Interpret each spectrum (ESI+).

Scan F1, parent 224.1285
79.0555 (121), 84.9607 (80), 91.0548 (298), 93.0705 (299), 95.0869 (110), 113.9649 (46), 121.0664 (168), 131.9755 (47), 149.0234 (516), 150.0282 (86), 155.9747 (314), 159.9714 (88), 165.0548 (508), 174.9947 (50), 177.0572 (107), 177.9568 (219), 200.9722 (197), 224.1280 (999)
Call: Composition C12H18NO3+; not identified further. Retention time: 4.8 min.

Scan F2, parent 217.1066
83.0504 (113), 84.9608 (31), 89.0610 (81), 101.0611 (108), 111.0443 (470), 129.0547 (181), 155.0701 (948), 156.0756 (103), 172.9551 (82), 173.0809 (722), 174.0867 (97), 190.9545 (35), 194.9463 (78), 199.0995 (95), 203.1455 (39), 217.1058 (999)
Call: Best ion formula, uncertain: C9H14N4NaO+. The call may need more than this one scan. Retention time: 4.8 min.

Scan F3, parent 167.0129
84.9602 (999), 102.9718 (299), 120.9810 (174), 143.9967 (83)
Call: Reads as inorganic or metal-containing ion. Retention time: 4.8 min.

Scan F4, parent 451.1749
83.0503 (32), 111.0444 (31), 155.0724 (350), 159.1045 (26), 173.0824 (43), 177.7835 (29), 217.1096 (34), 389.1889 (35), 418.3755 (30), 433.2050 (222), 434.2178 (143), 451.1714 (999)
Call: Small ions: 111.0444 C6H7O2+, 83.0503 C5H7O+. No confident formula. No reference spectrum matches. Retention time: 4.9 min.

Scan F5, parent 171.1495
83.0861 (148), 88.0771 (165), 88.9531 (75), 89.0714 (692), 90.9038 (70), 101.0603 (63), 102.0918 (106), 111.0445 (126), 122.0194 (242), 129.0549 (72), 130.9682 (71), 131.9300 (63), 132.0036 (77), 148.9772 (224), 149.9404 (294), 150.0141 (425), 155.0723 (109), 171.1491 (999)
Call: Ion C9H19N2O+, likely [M+H]+ of C9H18N2O; structure open. Retention time: 4.9 min.

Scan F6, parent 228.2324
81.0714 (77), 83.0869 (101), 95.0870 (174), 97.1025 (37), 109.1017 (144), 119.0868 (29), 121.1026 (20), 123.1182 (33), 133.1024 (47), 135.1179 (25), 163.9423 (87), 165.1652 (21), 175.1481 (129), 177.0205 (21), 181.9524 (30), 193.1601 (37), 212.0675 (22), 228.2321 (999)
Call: Composition C14H30NO+; not identified further. A better scan would help confirm this. Retention time: 4.9 min.

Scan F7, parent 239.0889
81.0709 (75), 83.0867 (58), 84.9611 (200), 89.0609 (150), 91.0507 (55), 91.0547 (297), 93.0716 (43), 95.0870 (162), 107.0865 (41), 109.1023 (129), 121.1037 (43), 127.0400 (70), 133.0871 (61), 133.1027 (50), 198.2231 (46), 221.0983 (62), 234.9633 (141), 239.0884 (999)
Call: Composition C10H16NaO5+; not identified further. Another ion of the same compound would help confirm this. Retention time: 4.9 min.

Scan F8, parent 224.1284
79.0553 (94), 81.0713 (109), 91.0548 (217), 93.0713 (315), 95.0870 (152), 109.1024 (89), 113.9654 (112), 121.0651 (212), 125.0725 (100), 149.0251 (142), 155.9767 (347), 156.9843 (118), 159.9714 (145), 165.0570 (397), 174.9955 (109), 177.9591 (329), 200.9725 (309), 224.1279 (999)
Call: Composition C12H18NO3+; not identified further. A better scan would help confirm this. Some main peaks are unassigned, so the spectrum may be mixed. Retention time: 4.9 min.

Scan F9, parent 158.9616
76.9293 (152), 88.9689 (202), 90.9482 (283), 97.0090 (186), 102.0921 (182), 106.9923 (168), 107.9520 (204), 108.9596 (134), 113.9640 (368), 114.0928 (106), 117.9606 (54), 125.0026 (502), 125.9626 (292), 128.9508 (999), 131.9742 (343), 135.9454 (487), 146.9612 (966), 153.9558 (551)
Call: Reads as inorganic or metal-containing ion. Retention time: 4.9 min.

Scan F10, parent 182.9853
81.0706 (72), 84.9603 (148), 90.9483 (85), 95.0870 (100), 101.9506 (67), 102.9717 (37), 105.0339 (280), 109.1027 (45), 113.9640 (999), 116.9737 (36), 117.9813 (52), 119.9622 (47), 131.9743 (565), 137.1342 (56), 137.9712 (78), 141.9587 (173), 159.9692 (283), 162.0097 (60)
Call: Reads as inorganic or metal-containing ion. Retention time: 4.9 min.

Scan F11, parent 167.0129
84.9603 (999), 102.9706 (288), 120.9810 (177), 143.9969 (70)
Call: Reads as inorganic or metal-containing ion. Retention time: 4.9 min.

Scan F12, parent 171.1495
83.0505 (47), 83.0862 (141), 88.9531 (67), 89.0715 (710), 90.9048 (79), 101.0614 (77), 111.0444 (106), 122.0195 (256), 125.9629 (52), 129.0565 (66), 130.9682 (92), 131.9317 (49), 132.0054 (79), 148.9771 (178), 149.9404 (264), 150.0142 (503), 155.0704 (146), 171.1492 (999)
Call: Ion C9H19N2O+, likely [M+H]+ of C9H18N2O; structure open. Retention time: 5.0 min.

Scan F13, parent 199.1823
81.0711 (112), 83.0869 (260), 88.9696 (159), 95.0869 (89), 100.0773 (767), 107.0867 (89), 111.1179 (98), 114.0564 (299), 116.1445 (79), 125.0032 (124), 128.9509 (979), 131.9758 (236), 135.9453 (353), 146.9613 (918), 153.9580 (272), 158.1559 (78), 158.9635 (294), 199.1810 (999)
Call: Small ions: 116.1445 C7H18N+, 111.1179 C8H15+. No confident formula. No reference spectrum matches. Retention time: 5.0 min.

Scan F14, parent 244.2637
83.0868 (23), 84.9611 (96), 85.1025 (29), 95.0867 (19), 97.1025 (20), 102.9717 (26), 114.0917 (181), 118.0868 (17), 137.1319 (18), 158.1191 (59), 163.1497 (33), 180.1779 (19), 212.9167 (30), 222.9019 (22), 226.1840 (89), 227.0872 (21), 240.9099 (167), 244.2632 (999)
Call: No confident formula. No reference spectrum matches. Retention time: 5.0 min.

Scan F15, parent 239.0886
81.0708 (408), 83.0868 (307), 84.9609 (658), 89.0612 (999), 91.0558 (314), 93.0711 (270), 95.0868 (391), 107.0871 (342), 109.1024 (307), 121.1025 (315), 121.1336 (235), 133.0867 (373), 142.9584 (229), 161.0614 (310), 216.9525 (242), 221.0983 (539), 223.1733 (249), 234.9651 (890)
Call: Small ions: 133.0867 C6H13O3+, 109.1024 C8H13+, 93.0711 C7H9+, 81.0708 C6H9+. No confident formula. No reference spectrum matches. Retention time: 5.0 min.

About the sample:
Organism: Homo sapiens
MS platform: Q Exactive
Preparation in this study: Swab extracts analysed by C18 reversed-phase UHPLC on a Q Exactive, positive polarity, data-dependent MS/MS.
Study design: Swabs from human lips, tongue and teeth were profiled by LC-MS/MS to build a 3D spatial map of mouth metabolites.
Method: C18 RP-UHPLC, Q Exactive, positive mode
Material: mouth swab
Study: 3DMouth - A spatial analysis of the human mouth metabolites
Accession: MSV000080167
